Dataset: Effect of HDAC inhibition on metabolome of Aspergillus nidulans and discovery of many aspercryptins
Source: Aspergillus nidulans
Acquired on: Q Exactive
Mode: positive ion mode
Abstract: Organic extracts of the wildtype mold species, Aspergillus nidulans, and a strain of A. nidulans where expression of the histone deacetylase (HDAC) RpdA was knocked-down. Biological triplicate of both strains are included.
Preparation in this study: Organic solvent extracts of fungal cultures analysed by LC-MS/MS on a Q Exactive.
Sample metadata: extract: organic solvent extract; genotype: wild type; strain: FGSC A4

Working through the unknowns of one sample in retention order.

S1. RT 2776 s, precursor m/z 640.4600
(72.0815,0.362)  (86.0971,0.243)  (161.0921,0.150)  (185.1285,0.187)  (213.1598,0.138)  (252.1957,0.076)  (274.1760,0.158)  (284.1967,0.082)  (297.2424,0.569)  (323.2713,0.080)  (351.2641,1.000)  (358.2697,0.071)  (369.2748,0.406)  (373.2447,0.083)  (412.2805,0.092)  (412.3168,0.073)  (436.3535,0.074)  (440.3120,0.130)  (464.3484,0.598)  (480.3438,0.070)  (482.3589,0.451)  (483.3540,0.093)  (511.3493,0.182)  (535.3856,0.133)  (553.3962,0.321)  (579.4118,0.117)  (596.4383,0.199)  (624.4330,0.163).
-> By mass alone: 161.0921 C6H13N2O3+, 86.0971 C5H12N+, 72.0815 C4H10N+.

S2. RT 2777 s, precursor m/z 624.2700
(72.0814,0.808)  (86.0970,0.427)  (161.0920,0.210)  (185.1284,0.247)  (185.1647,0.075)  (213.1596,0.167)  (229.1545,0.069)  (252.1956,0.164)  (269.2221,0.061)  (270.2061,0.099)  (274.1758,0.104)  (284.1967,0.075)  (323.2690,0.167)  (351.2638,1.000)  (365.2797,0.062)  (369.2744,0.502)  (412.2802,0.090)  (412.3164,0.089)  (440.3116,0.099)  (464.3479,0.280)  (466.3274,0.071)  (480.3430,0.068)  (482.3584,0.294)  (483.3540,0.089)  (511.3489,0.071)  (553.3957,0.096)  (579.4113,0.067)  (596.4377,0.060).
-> By mass alone: 161.0920 C6H13N2O3+, 86.0970 C5H12N+, 72.0814 C4H10N+.

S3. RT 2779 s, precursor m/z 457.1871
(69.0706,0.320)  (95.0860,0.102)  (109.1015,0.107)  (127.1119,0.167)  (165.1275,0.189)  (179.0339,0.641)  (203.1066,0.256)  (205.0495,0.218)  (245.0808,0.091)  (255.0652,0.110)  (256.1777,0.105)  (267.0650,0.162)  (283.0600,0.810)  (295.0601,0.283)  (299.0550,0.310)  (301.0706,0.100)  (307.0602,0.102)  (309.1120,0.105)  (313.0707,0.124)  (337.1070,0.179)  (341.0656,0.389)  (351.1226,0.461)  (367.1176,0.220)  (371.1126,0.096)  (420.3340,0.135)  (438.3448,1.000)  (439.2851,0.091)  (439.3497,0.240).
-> By mass alone: 109.1015 C8H13+, 95.0860 C7H11+, 69.0706 C5H9+.

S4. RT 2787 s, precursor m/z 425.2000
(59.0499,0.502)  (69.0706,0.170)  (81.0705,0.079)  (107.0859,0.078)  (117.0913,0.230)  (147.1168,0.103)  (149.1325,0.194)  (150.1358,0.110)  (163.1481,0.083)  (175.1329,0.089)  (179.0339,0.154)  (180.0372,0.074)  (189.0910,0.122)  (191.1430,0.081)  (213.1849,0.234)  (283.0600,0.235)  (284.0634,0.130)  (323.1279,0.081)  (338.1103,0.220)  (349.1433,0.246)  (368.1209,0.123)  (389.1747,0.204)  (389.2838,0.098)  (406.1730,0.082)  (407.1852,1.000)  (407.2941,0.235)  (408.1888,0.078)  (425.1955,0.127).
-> By mass alone: 163.1481 C12H19+, 149.1325 C11H17+, 147.1168 C11H15+, 117.0913 C6H13O2+, 107.0859 C8H11+, 81.0705 C6H9+, 69.0706 C5H9+, 59.0499 C3H7O+.

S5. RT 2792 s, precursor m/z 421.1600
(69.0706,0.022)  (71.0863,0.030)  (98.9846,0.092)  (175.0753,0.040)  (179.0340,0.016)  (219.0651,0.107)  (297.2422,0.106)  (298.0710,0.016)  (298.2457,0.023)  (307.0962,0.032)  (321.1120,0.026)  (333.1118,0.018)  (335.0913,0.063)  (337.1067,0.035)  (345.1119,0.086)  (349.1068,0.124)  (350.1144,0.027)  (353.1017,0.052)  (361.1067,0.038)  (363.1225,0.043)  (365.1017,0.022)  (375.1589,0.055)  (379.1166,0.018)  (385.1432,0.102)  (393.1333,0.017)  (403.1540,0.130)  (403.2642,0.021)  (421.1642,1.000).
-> By mass alone: 71.0863 C5H11+, 69.0706 C5H9+.

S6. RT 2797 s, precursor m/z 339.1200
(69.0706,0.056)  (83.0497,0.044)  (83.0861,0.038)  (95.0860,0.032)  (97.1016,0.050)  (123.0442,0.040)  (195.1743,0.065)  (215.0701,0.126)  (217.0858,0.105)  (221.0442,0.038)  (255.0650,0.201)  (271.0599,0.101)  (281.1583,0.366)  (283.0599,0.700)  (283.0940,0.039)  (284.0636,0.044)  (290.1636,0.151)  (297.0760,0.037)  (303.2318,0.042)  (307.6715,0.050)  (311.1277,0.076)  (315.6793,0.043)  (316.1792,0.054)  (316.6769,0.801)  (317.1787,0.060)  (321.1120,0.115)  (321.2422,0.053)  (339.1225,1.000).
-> By mass alone: 97.1016 C7H13+, 83.0497 C5H7O+, 69.0706 C5H9+.

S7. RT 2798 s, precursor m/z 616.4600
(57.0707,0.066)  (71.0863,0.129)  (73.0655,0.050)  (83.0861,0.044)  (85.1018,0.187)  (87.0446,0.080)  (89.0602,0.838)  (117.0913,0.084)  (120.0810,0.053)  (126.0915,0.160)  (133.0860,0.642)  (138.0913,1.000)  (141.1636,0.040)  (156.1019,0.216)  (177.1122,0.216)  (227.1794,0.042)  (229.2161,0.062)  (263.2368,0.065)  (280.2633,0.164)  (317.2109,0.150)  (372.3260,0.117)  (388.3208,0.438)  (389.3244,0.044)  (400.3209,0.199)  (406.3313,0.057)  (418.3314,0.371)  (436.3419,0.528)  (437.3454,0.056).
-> By mass alone: 120.0810 C8H10N+, 117.0913 C6H13O2+, 89.0602 C4H9O2+, 87.0446 C4H7O2+, 85.1018 C6H13+, 73.0655 C4H9O+, 71.0863 C5H11+, 57.0707 C4H9+.

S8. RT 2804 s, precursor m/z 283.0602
(69.0706,0.039)  (81.0705,0.061)  (83.0862,0.045)  (89.0603,0.048)  (95.0860,0.069)  (97.1017,0.033)  (99.0809,0.038)  (109.1015,0.061)  (121.1014,0.037)  (123.1170,0.051)  (133.0861,0.031)  (135.1169,0.032)  (159.1169,0.029)  (199.0755,0.037)(C13H11O2+ (C3O3 lost))  (209.1325,0.112)  (213.1273,0.031)  (223.1481,0.092)  (227.0702,0.285)(C14H11O3+ (C2O2 lost))  (227.1431,0.045)  (229.1951,0.038)  (247.2057,0.045)  (255.0651,0.861)(C15H11O4+ (CO lost))  (256.0684,0.041)  (265.1587,0.045)  (265.1952,0.053)  (265.2161,0.201)  (268.0365,0.032)  (283.0600,1.000)(C16H11O5+ precursor).
-> Likely formula C16H10O5 ([M+H]+, ion C16H11O5+).

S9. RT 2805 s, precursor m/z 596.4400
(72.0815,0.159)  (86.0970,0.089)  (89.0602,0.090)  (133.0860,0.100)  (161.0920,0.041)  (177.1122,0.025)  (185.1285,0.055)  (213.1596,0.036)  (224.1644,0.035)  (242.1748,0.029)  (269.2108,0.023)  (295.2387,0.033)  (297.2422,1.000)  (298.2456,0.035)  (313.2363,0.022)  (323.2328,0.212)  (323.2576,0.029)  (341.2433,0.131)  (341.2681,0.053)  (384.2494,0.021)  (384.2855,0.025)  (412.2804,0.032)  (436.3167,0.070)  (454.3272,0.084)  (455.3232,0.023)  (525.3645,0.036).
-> By mass alone: 89.0602 C4H9O2+, 86.0970 C5H12N+, 72.0815 C4H10N+.

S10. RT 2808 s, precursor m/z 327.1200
(98.9846,0.044)  (153.0697,0.016)  (174.9921,0.016)  (191.0136,0.047)  (233.0361,0.029)  (267.1742,0.023)  (271.0598,0.770)(C13H12NaO5+ (C4H8 lost))  (272.0632,0.040)  (281.1170,0.026)  (282.0471,0.016)  (298.0792,0.023)  (311.0502,0.146)  (312.0528,0.026)  (327.1217,1.000)(C17H20NaO5+ precursor).
-> Ion formula probably C17H20NaO5+.

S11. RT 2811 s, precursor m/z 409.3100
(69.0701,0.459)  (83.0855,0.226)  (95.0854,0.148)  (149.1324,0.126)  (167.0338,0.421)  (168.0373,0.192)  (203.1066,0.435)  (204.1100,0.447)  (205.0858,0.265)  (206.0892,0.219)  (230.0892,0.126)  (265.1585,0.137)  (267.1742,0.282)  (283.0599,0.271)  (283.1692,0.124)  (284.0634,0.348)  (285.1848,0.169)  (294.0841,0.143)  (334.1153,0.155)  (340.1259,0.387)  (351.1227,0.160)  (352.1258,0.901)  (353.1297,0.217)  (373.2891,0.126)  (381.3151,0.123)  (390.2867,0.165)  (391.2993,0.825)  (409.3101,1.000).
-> Ion formula probably C28H41O2+.

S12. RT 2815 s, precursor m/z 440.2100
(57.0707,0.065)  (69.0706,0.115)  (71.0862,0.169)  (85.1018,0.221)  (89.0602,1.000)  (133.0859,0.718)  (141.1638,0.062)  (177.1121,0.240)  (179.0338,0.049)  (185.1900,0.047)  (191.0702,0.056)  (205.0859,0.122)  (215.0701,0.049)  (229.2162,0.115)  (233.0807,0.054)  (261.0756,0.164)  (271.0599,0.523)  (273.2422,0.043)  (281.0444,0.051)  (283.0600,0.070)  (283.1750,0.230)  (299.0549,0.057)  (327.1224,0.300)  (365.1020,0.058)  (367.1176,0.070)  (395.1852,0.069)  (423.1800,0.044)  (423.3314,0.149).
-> By mass alone: 141.1638 C10H21+, 89.0602 C4H9O2+, 85.1018 C6H13+, 71.0862 C5H11+, 69.0706 C5H9+, 57.0707 C4H9+. Formula candidates: C22H34NO6S+ 0.33.

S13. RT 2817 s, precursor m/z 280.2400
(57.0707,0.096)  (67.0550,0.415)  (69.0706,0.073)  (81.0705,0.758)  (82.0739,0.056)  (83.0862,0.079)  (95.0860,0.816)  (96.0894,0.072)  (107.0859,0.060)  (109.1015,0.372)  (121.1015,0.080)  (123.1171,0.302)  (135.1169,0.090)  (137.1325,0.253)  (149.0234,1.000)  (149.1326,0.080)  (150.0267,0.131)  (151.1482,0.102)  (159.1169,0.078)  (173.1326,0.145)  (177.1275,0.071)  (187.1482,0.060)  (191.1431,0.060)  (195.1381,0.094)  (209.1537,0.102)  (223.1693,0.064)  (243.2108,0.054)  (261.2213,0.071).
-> By mass alone: 151.1482 C11H19+, 149.1326 C11H17+, 137.1325 C10H17+, 135.1169 C10H15+, 123.1171 C9H15+, 121.1015 C9H13+, 109.1015 C8H13+, 107.0859 C8H11+, 95.0860 C7H11+, 83.0862 C6H11+, 81.0705 C6H9+, 69.0706 C5H9+, 67.0550 C5H7+, 57.0707 C4H9+.

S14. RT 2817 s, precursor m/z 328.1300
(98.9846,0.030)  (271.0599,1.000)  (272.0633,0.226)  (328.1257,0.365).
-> Formula candidates: C17H18N3O4+ 0.33.

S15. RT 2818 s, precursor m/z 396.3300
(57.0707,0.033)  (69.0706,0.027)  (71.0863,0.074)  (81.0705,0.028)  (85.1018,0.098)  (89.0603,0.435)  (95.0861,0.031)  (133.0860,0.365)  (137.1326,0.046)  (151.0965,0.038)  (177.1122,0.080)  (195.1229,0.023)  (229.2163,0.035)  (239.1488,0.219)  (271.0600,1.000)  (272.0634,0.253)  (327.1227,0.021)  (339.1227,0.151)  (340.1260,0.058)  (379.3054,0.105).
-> Losses from the precursor: NH3 to 379.3054. By mass alone: 89.0603 C4H9O2+, 85.1018 C6H13+, 71.0863 C5H11+.

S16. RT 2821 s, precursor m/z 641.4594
(72.0815,0.418)(C4H10N+)  (86.0970,0.273)(C5H12N+)  (89.0603,0.095)  (133.0860,0.095)  (161.0921,0.136)(C6H13N2O3+)  (185.1285,0.198)(C9H17N2O2+)  (213.1597,0.125)(C11H21N2O2+)  (252.1958,0.080)(C15H26NO2+)  (274.1760,0.133)(C12H24N3O4+)  (284.1967,0.077)(C14H26N3O3+)  (297.2423,0.536)(C18H33O3+)  (298.2458,0.155)  (323.2714,0.082)(C19H35N2O2+)  (351.2640,1.000)  (369.2747,0.376)  (412.2806,0.094)(C21H38N3O5+)  (412.3168,0.082)  (422.3011,0.072)  (440.3120,0.126)(C23H42N3O5+)  (464.3483,0.505)  (482.3588,0.454)  (483.3549,0.104)(C25H47N4O5+ (C7H14N2O2 lost))  (511.3492,0.157)(C26H47N4O6+ (C6H14N2O lost))  (535.3853,0.128)  (553.3961,0.279)(C29H53N4O6+ (C3H8N2O lost))  (579.4111,0.122)(C31H55N4O6+ (CH6N2O lost))  (596.4380,0.167)(C31H58N5O6+ (CH3NO lost))  (624.4332,0.145)(C32H58N5O7+ (NH3 lost)).
-> Likely formula C32H57N5O7 ([M+NH4]+, ion C32H61N6O7+). Class: Peptidomimetics.
Possible structures for C32H57N5O7 [M+NH4]+ (probability): emericellamide F, CCCCCCCCC(C)C1CC(=O)NCC(=O)NC(C(C)C)C(=O)NC(CC(C)C)C(=O)NC(C)C(=O)NC(C)C(=O)O1 (0.07) | emericellamide E, CCCCCCCCCC1OC(=O)C(C)NC(=O)C(C)NC(=O)C(CC(C)C)NC(=O)C(C(C)C)NC(=O)CNC(=O)C1C (0.03) | other (0.90)

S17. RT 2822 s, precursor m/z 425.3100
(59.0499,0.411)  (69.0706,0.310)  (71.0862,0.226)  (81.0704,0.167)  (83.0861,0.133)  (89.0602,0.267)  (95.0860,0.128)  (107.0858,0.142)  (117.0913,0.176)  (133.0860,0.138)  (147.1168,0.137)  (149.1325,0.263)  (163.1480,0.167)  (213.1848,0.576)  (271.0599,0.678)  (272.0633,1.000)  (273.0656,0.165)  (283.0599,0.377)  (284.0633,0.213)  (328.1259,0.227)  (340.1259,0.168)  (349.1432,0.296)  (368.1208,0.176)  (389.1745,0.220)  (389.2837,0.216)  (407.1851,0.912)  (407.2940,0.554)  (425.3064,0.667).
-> By mass alone: 163.1480 C12H19+, 149.1325 C11H17+, 147.1168 C11H15+, 117.0913 C6H13O2+, 107.0858 C8H11+, 95.0860 C7H11+, 89.0602 C4H9O2+, 83.0861 C6H11+, 81.0704 C6H9+, 71.0862 C5H11+, 69.0706 C5H9+, 59.0499 C3H7O+.

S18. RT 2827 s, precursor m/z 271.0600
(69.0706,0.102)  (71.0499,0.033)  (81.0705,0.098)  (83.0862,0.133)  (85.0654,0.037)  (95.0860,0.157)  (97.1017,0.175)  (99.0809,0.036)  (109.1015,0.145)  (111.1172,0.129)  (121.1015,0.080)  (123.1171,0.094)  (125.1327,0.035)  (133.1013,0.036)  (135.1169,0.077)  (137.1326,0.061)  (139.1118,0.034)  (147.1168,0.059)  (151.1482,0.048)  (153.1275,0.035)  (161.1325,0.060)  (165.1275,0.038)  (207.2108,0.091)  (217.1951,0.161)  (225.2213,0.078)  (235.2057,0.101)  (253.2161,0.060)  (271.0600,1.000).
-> By mass alone: 99.0809 C6H11O+, 85.0654 C5H9O+, 83.0862 C6H11+, 81.0705 C6H9+, 71.0499 C4H7O+, 69.0706 C5H9+.

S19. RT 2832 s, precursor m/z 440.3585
(57.0708,0.068)(C4H9+)  (69.0706,0.181)(C5H9+)  (71.0863,0.172)(C5H11+)  (85.1018,0.220)(C6H13+)  (89.0603,1.000)(C4H9O2+)  (111.0808,0.301)(C7H11O+)  (133.0861,0.753)(C6H13O3+)  (165.1275,0.069)(C11H17O+)  (177.1123,0.269)(C8H17O4+)  (179.0340,0.125)  (191.0703,0.069)  (205.0861,0.231)  (229.2163,0.084)(C14H29O2+)  (233.0809,0.086)  (261.0758,0.208)  (262.0793,0.078)  (271.0601,0.549)  (272.0635,0.067)  (283.0602,0.195)  (283.1752,0.278)(C12H27O7+ (C10H23N lost))  (299.0552,0.089)  (327.1228,0.317)  (355.1179,0.090)  (365.1021,0.073)  (367.1178,0.215)  (395.1854,0.080)  (423.1805,0.121)  (423.3314,0.131)(C22H47O7+ (NH3 lost)).
-> Likely formula C22H46O7 ([M+NH4]+, ion C22H50NO7+).
Possible structures for C22H46O7 [M+NH4]+ (probability): CCCCCCCCCCOCCOCCOCCOCCOCCOCCO (0.43) | other (0.57)
